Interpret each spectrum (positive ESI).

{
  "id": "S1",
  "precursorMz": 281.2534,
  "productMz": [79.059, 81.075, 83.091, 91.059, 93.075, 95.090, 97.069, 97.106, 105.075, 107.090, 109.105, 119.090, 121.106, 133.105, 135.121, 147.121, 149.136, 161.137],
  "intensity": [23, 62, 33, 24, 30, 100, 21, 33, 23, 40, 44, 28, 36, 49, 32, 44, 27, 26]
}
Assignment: Unassigned. RT = 6.8 min

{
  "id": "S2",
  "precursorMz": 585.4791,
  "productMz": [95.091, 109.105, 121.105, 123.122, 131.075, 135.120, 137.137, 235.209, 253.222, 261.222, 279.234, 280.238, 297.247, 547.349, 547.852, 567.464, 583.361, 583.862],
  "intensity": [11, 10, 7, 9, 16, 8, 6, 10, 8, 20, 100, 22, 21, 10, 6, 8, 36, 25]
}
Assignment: Tentative composition C34H65O7+. RT = 7.5 min

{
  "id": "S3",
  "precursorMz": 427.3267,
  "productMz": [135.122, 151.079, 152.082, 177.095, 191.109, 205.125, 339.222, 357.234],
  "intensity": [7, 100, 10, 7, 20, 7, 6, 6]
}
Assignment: Tentative composition C28H43O3+. Some main peaks are unassigned, so the spectrum may be mixed. RT = 7.3 min

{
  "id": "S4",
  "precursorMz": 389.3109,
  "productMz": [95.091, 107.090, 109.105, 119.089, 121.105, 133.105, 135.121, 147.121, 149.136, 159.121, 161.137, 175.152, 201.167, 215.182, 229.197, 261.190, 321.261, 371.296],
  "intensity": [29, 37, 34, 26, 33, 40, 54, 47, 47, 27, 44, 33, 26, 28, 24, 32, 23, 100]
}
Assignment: The ion is C25H41O3+. A better scan would help confirm this. Some main peaks are unassigned, so the spectrum may be mixed. RT = 7.1 min

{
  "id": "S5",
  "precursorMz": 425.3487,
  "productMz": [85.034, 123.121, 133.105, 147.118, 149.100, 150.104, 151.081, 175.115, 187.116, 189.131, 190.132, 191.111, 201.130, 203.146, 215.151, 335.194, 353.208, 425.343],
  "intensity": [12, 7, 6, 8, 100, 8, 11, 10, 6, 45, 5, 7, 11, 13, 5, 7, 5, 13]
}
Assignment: Assigned ions: 203.146 C14H19O+, 201.130 C14H17O+, 147.118 C11H15+. Tentative composition C29H45O2+. Some main peaks are unassigned, so the spectrum may be mixed. RT = 6.7 min

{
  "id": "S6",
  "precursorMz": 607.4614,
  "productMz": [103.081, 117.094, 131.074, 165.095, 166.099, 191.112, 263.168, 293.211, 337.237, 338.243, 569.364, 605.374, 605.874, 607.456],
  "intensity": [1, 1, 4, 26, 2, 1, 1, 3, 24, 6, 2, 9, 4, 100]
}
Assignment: Tentative composition C34H64NaO7+. A better scan would help confirm this. RT = 7.5 min

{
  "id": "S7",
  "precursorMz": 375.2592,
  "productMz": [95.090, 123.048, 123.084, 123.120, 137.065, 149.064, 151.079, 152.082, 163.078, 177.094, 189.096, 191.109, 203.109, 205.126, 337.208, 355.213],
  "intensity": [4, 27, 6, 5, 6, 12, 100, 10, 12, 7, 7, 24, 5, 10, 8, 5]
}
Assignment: Formula candidates: C20H39O4S+, score 0.21. RT = 6.9 min

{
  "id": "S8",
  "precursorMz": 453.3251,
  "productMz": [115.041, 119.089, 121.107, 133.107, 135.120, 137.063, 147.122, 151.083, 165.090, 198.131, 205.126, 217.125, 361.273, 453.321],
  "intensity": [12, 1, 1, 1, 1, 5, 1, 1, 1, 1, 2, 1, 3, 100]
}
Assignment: Ion C24H46NaO6+, likely [M+Na]+ of C24H46O6; structure open. A better scan would help confirm this. (p = 0.83). RT = 6.9 min

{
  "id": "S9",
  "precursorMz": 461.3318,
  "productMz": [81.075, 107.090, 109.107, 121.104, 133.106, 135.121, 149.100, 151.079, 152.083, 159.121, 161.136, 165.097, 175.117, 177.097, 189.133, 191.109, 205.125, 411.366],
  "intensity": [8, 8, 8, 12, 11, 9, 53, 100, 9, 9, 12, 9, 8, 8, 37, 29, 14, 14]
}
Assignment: Tentative composition C28H45O5+. A better scan would help confirm this. Some main peaks are unassigned, so the spectrum may be mixed. RT = 6.7 min

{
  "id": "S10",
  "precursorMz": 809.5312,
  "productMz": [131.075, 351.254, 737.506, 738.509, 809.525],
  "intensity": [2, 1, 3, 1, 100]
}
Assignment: Tentative composition C39H78NaO15+. Another ion of the same compound would help confirm this. (p = 0.73). RT = 6.6 min

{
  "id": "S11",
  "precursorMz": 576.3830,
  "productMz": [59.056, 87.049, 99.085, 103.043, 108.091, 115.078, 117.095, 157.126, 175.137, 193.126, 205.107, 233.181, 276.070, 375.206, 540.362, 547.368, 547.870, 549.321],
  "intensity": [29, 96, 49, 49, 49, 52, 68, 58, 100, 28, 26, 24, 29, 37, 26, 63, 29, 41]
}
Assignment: Losses from the precursor: 2 H2O to 540.362. RT = 7.6 min

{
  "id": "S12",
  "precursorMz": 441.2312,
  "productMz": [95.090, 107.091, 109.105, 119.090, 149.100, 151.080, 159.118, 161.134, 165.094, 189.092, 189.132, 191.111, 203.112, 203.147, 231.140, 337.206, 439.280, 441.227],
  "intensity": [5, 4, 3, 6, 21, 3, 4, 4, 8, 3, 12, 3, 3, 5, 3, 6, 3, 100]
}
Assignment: Tentative composition C24H34NaO6+. A better scan would help confirm this. RT = 7.0 min

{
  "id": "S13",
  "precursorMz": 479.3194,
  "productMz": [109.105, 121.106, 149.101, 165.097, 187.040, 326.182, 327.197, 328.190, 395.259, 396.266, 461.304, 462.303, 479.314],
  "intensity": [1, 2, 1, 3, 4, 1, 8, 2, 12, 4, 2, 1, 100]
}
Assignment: Tentative composition C29H44NaO4+. A better scan would help confirm this. (p = 0.62). RT = 7.7 min.
Chance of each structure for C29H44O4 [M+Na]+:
Callystatin A, CCC(C=CC1CC=CC(=O)O1)=CC(C)CC=CC(C)=CC(C)C(=O)C(C)C(O)C(C)CC: 0.22
COc1cc(C)c(OC)c(CC=C(C)CCC=C(C)CCCC(C)C(=O)CC2OC2(C)C)c1: 0.04
something else: 0.74

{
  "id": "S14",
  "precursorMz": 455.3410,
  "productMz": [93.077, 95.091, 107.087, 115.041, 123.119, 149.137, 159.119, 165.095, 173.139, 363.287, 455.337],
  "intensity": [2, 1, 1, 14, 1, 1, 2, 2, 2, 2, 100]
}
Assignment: Ion C24H48NaO6+, likely [M+Na]+ of C24H48O6; structure open. Likely class: Fatty Acyls. A better scan would help confirm this. (p = 0.88). RT = 7.4 min

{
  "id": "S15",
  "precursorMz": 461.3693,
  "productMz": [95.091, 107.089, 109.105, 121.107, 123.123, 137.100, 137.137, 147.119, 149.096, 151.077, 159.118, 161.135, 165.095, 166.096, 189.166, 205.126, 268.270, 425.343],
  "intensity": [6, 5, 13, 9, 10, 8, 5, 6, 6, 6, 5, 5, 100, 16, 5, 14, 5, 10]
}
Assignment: Tentative composition C29H49O4+. A better scan would help confirm this. Some main peaks are unassigned, so the spectrum may be mixed. RT = 7.5 min

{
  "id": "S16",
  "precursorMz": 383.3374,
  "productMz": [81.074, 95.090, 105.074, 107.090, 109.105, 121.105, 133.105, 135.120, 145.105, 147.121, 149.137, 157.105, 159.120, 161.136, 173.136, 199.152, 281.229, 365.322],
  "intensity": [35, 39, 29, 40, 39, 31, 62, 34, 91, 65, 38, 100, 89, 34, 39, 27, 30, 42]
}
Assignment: Assigned ions: 365.322 C27H41+, 281.229 C21H29+. The ion is C27H43O+. Some main peaks are unassigned, so the spectrum may be mixed. RT = 6.7 min

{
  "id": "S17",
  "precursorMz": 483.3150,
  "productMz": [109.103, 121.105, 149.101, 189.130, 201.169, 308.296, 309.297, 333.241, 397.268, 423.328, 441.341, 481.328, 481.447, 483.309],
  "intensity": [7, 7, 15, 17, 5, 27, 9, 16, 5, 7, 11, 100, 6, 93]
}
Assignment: Tentative composition C28H44NaO5+. Another ion of the same compound would help confirm this. Some main peaks are unassigned, so the spectrum may be mixed. RT = 6.7 min

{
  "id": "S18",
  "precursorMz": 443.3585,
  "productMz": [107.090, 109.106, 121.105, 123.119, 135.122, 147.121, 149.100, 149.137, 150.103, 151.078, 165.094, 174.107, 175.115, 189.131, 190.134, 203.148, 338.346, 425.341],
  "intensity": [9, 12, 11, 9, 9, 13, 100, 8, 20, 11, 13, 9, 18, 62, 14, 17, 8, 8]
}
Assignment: Tentative composition C29H47O3+. A better scan would help confirm this. Some main peaks are unassigned, so the spectrum may be mixed. RT = 6.8 min

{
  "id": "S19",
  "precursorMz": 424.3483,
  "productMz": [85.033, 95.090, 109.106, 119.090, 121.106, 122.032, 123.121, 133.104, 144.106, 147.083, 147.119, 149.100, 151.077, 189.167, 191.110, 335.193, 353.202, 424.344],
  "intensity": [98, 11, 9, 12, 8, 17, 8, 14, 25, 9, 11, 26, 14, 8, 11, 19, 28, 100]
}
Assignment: Tentative composition C25H46NO4+. A better scan would help confirm this. Some main peaks are unassigned, so the spectrum may be mixed. RT = 6.7 min

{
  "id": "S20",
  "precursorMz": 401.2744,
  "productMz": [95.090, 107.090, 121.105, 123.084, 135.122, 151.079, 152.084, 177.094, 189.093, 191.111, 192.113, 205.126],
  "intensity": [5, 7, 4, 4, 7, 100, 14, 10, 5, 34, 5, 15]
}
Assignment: Formula candidates: C22H41O4S+, score 0.33. RT = 7.2 min

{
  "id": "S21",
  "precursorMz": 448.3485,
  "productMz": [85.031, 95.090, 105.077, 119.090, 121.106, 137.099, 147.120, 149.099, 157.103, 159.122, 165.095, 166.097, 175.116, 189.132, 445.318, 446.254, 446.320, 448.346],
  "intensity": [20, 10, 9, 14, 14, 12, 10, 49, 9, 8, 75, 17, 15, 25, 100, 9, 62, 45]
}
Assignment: Tentative composition C27H46NO4+. A better scan would help confirm this. Some main peaks are unassigned, so the spectrum may be mixed. RT = 6.7 min

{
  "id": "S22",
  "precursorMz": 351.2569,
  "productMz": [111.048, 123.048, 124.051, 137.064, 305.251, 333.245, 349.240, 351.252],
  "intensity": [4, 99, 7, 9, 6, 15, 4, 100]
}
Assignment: Losses from the precursor: H2O to 333.245. Formula candidates: C18H39O4S+, score 0.24. RT = 6.6 min

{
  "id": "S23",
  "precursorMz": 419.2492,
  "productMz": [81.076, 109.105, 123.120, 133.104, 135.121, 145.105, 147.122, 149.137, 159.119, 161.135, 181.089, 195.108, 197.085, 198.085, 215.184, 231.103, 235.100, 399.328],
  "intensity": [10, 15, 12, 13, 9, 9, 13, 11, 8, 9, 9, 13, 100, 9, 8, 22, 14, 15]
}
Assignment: Tentative composition C24H35O6+. A better scan would help confirm this. Some main peaks are unassigned, so the spectrum may be mixed. RT = 7.0 min

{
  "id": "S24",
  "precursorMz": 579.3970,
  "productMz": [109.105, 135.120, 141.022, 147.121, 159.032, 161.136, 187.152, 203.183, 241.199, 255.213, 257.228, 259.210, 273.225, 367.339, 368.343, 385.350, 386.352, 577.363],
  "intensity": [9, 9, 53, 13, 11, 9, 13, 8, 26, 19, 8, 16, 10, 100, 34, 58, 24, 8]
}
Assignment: Tentative composition C33H55O8+. A better scan would help confirm this. (p = 0.77). RT = 6.9 min

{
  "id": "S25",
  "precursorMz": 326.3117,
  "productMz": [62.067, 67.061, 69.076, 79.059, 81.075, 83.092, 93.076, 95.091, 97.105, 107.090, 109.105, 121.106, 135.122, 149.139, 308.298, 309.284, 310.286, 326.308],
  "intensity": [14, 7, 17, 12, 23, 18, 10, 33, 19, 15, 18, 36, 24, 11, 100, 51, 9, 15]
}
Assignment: Losses from the precursor: NH3 to 309.284. RT = 7.8 min

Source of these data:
Mass spectrometer: impact
Run type: pooled QC
Method: LC-MS C18 positive ESI, maXis Impact
Accession: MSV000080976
